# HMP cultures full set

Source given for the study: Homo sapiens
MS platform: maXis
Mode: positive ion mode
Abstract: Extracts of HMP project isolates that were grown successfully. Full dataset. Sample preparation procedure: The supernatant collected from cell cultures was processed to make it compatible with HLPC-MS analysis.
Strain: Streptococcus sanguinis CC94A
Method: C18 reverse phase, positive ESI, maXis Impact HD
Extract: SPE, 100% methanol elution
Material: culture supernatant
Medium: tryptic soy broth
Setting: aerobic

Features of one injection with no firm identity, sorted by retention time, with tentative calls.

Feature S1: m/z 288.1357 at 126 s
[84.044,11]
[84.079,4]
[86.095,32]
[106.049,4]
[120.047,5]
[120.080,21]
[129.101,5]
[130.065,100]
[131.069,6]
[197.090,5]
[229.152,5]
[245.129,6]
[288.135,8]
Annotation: Ion formula probably C15H18N3O3+. A better scan would help confirm this. (p = 0.77).
Annotated peaks: 288.135 = C15H18N3O3+ precursor | 245.129 = C14H17N2O2+ (HNCO lost) | 130.065 = C9H8N+ | 129.101 = C6H13N2O+ | 120.080 = C8H10N+ | 106.049 = C3H8NO3+ | 84.044 = C4H6NO+

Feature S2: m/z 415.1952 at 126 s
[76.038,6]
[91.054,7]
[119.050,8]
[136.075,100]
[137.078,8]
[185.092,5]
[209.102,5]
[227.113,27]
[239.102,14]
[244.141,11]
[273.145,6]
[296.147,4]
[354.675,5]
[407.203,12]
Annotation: Ion formula probably C21H27N4O5+. A better scan would help confirm this. (p = 0.55).
Annotated peaks: 273.145 = C12H21N2O5+ | 239.102 = C11H15N2O4+ | 227.113 = C9H15N4O3+ | 209.102 = C9H13N4O2+ | 185.092 = C8H13N2O3+ | 136.075 = C8H10NO+ | 119.050 = C8H7O+ | 91.054 = C7H7+

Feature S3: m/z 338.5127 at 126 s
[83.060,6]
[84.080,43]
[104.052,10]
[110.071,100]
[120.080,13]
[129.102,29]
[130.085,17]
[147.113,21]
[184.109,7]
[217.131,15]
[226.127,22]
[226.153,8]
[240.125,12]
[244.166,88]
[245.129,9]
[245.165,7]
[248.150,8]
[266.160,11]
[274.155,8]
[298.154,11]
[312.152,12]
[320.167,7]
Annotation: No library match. Formula: undetermined. Small ions: 120.080 C8H10N+, 84.080 C5H10N+, 83.060 C4H7N2+. Often a marker: 84.080 (lysine or pipecolate immonium); isomers are possible.

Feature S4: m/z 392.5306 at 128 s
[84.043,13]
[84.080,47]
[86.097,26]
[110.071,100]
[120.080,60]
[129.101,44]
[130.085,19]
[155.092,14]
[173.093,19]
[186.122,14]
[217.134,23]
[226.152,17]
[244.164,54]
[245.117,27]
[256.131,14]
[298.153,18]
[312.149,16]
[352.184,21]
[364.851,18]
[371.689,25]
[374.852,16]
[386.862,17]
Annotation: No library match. Formula: undetermined. Small ions: 155.092 C6H11N4O+, 120.080 C8H10N+, 110.071 C5H8N3+, 86.097 C5H12N+, 84.080 C5H10N+. Often a marker: 120.080 (phenylalanine immonium), 110.071 (histidine immonium), 86.097 (leucine or isoleucine immonium); isomers are possible.

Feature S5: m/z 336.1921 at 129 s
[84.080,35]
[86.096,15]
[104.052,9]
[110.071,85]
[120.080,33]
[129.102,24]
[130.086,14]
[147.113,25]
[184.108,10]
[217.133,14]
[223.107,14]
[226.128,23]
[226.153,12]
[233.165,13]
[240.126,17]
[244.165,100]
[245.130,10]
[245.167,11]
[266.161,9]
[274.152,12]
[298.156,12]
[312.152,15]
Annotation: Tentatively Leu-Phe-Gly, CC(C)CC(N)C(=O)NC(Cc1ccccc1)C(=O)NCC(=O)O or a related isomer (C17H25N3O4, [M+H]+). Class: Polypeptides. A better scan would help confirm this. (p = 0.51).
Chance of each structure for C17H25N3O4 [M+H]+: Leu-Phe-Gly, CC(C)CC(N)C(=O)NC(Cc1ccccc1)C(=O)NCC(=O)O 0.31 | Ile-Phe-Gly, CCC(C)C(N)C(=O)NC(Cc1ccccc1)C(=O)NCC(=O)O 0.05 | not listed 0.64
Annotated peaks: 244.165 = C11H22N3O3+ (C6H4O lost) | 240.126 = C15H16N2O+• | 233.165 = C14H21N2O+ | 226.153 = C11H20N3O2+ | 223.107 = C11H15N2O3+ | 217.133 = C13H17N2O+ | 184.108 = C8H14N3O2+ | 147.113 = C6H15N2O2+ | 130.086 = C6H12NO2+ | 129.102 = C6H13N2O+ | 120.080 = C8H10N+ | 110.071 = C5H8N3+ | 86.096 = C5H12N+ | 84.080 = C5H10N+

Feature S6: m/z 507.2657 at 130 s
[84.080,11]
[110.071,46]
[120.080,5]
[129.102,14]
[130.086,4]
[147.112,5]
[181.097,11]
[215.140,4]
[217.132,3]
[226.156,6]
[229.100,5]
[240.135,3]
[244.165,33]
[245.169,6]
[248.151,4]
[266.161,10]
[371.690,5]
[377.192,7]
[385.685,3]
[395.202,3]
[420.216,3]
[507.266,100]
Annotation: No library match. Formula: undetermined. Small ions: 147.112 C6H15N2O2+, 120.080 C8H10N+, 84.080 C5H10N+. Often a marker: 84.080 (lysine or pipecolate immonium); isomers are possible.

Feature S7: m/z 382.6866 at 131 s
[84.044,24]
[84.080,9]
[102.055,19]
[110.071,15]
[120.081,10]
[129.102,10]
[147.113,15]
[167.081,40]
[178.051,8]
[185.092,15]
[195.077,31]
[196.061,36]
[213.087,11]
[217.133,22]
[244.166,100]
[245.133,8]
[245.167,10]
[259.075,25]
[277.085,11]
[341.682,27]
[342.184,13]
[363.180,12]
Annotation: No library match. Formula: undetermined. Small ions: 120.081 C8H10N+, 102.055 C4H8NO2+, 84.080 C5H10N+, 84.044 C4H6NO+. Often a marker: 84.044 (glutamate or glutamine fragment); isomers are possible.

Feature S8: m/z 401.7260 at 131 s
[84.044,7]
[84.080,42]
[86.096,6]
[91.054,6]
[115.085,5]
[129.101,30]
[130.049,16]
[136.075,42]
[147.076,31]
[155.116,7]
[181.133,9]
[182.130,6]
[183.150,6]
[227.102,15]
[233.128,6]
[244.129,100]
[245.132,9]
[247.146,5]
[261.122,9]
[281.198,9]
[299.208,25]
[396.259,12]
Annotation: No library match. Formula: undetermined. Small ions: 130.049 C5H8NO3+, 115.085 C5H11N2O+, 91.054 C7H7+, 86.096 C5H12N+, 84.080 C5H10N+, 84.044 C4H6NO+. Often a marker: 84.080 (lysine or pipecolate immonium); isomers are possible.

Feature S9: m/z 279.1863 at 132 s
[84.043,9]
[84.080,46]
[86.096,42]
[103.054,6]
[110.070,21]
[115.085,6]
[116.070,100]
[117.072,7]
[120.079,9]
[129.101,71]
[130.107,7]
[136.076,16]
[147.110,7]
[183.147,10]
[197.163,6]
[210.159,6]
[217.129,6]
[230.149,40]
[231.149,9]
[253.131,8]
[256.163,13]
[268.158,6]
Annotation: Ion formula probably C19H23N2+. A better scan would help confirm this. Much of the strong signal is not assigned to this ion.

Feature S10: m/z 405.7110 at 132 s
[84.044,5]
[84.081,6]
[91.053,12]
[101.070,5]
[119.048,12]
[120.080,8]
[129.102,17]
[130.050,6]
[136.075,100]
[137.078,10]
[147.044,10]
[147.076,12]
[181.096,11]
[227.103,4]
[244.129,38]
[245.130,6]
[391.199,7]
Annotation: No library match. Formula: undetermined. Small ions: 130.050 C5H8NO3+, 120.080 C8H10N+, 91.053 C7H7+, 84.081 C5H10N+.

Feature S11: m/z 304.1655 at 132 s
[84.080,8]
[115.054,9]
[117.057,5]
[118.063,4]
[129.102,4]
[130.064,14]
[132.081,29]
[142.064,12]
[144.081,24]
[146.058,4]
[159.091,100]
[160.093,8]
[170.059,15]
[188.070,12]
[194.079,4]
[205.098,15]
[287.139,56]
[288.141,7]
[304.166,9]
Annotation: Tentatively tryptophylvaline, CC(C)C(NC(=O)C(N)Cc1c[nH]c2ccccc12)C(=O)O or a related isomer (C16H21N3O3, [M+H]+). Class: Carboxylic acids and derivatives. (p = 0.57).
Chance of each structure for C16H21N3O3 [M+H]+: tryptophylvaline, CC(C)C(NC(=O)C(N)Cc1c[nH]c2ccccc12)C(=O)O 0.57 | Val-trp, CC(C)C(N)C(=O)NC(Cc1c[nH]c2ccccc12)C(=O)O 0.11 | not listed 0.32
Annotated peaks: 304.166 = C16H22N3O3+ precursor | 287.139 = C16H19N2O3+ (NH3 lost) | 205.098 = C11H13N2O2+ (C5H9NO lost) | 188.070 = C11H10NO2+ | 170.059 = C11H8NO+ | 159.091 = C10H11N2+ | 144.081 = C10H10N+ | 142.064 = C10H8N+ | 132.081 = C9H10N+ | 130.064 = C9H8N+ | 129.102 = C6H13N2O+ | 115.054 = C9H7+ | 84.080 = C5H10N+

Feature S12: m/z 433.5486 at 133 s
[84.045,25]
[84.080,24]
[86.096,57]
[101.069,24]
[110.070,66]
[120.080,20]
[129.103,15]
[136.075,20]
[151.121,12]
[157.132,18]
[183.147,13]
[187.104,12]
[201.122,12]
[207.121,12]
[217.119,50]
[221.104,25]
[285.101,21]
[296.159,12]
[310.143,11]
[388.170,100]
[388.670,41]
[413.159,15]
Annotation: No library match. Formula: undetermined. Small ions: 129.103 C6H13N2O+, 120.080 C8H10N+, 110.070 C5H8N3+, 86.096 C5H12N+, 84.080 C5H10N+, 84.045 C4H6NO+. Often a marker: 120.080 (phenylalanine immonium), 110.070 (histidine immonium), 86.096 (leucine or isoleucine immonium); isomers are possible.

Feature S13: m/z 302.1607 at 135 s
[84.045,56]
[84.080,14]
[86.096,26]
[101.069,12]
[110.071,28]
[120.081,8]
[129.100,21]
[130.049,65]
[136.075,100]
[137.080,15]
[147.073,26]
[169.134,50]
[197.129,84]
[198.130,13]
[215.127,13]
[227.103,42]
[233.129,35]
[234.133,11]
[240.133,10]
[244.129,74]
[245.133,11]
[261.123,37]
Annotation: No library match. Formula: undetermined. Small ions: 169.134 C9H17N2O+, 130.049 C5H8NO3+, 120.081 C8H10N+, 110.071 C5H8N3+, 86.096 C5H12N+, 84.080 C5H10N+, 84.045 C4H6NO+. Often a marker: 110.071 (histidine immonium), 86.096 (leucine or isoleucine immonium), 84.045 (glutamate or glutamine fragment); isomers are possible.

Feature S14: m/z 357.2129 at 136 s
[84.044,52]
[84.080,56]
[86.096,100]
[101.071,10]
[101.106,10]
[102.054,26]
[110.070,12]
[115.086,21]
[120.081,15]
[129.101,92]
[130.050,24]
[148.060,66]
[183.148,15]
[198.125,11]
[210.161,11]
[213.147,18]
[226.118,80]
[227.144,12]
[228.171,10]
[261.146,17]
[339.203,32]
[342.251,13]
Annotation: Ion C16H29N4O5+, likely [M+H]+ of C16H28N4O5; structure open. (p = 0.87).
Annotated peaks: 339.203 = C16H27N4O4+ (H2O lost) | 261.146 = C14H19N3O2+• | 228.171 = C11H22N3O2+ | 226.118 = C10H16N3O3+ | 183.148 = C10H19N2O+ | 148.060 = C5H10NO4+ | 130.050 = C5H8NO3+ | 129.101 = C6H13N2O+ | 120.081 = C8H10N+ | 115.086 = C5H11N2O+ | 110.070 = C5H8N3+ | 102.054 = C4H8NO2+ | 101.106 = C5H13N2+ | 101.071 = C4H9N2O+ | 86.096 = C5H12N+ | 84.080 = C5H10N+ | 84.044 = C4H6NO+

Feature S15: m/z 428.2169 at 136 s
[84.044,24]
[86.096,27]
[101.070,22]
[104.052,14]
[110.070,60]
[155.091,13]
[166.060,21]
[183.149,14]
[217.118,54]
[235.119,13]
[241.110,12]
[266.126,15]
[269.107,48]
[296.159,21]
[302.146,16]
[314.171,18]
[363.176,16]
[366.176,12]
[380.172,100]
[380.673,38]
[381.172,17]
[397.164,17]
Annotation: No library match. Formula: undetermined. Small ions: 110.070 C5H8N3+, 101.070 C4H9N2O+, 86.096 C5H12N+, 84.044 C4H6NO+. Often a marker: 110.070 (histidine immonium), 86.096 (leucine or isoleucine immonium), 84.044 (glutamate or glutamine fragment); isomers are possible.

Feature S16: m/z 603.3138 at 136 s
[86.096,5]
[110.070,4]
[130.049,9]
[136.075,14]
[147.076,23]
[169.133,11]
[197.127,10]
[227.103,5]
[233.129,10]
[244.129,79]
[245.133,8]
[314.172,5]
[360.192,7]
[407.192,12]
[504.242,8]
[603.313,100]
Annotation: Likely CC(C)C(N)C(=O)N1CCCC1C(=O)NC(Cc1ccc(O)cc1)C(=O)N1CCCC1C(=O)NC(CCC(N)=O)C(=O)O or a close isomer (C29H42N6O8, [M+H]+). Class: Polypeptides. (p = 0.78).
Chance of each structure for C29H42N6O8 [M+H]+: CC(C)C(N)C(=O)N1CCCC1C(=O)NC(Cc1ccc(O)cc1)C(=O)N1CCCC1C(=O)NC(CCC(N)=O)C(=O)O 0.78 | not listed 0.22
Annotated peaks: 603.313 = C29H43N6O8+ precursor | 504.242 = C24H34N5O7+ (C5H9NO lost) | 407.192 = C19H27N4O6+ | 360.192 = C19H26N3O4+ | 244.129 = C10H18N3O4+ | 233.129 = C13H17N2O2+ | 197.127 = C10H17N2O2+ | 169.133 = C9H17N2O+ | 147.076 = C5H11N2O3+ | 136.075 = C8H10NO+ | 86.096 = C5H12N+

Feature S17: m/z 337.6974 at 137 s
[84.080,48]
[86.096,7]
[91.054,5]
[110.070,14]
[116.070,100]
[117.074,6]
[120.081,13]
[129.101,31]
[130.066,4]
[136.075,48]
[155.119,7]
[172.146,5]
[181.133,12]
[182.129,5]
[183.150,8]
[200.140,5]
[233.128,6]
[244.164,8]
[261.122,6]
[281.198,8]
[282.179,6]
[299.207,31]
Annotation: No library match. Formula: undetermined. Small ions: 120.081 C8H10N+, 116.070 C5H10NO2+, 86.096 C5H12N+, 84.080 C5H10N+. Often a marker: 84.080 (lysine or pipecolate immonium); isomers are possible.

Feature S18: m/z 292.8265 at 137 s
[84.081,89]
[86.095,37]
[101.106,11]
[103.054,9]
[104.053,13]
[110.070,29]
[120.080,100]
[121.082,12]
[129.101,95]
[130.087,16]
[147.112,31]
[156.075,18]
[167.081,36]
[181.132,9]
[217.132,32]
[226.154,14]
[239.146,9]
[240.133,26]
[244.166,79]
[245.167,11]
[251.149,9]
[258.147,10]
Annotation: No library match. Formula: undetermined. Small ions: 86.095 C5H12N+, 84.081 C5H10N+. Often a marker: 86.095 (leucine or isoleucine immonium), 84.081 (lysine or pipecolate immonium); isomers are possible.

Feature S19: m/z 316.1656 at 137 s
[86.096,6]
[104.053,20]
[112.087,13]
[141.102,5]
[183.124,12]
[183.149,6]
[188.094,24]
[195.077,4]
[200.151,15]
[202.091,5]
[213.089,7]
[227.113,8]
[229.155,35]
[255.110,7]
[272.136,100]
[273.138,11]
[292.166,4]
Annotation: Ion formula probably C17H22N3O3+. This ion alone may not settle the call.

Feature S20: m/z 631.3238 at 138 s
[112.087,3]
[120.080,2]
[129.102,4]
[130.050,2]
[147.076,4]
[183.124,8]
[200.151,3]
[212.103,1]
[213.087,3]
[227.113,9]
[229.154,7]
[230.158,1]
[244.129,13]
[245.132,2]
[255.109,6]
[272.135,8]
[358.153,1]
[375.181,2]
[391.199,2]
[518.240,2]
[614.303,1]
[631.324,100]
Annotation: Ion C26H47N8O8S+, likely [M+H]+ of C26H46N8O8S; structure open. A better scan would help confirm this. (p = 0.90).
Annotated peaks: 631.324 = C26H47N8O8S+ precursor | 229.154 = C11H21N2O3+ | 212.103 = C9H14N3O3+ | 200.151 = C8H18N5O+ | 183.124 = C8H15N4O+ | 147.076 = C5H11N2O3+ | 130.050 = C5H8NO3+ | 129.102 = C6H13N2O+ | 120.080 = C8H10N+ | 112.087 = C5H10N3+

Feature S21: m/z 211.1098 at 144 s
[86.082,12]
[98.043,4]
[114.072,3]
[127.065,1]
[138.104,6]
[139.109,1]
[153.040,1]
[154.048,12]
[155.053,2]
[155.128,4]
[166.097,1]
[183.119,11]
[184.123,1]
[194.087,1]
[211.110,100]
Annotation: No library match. Formula: undetermined.

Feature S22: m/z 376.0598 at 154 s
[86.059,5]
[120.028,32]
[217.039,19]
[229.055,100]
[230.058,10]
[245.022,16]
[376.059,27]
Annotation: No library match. Tentative formulas, best first: C16H14N3O6S+ 0.77. Top candidate: [M+H]+ of C16H13N3O6S. Assuming C16H14N3O6S+: peaks explained: 245.022 C8H9N2O5S+, 120.028 C3H6NO4+, 86.059 C4H8NO+.
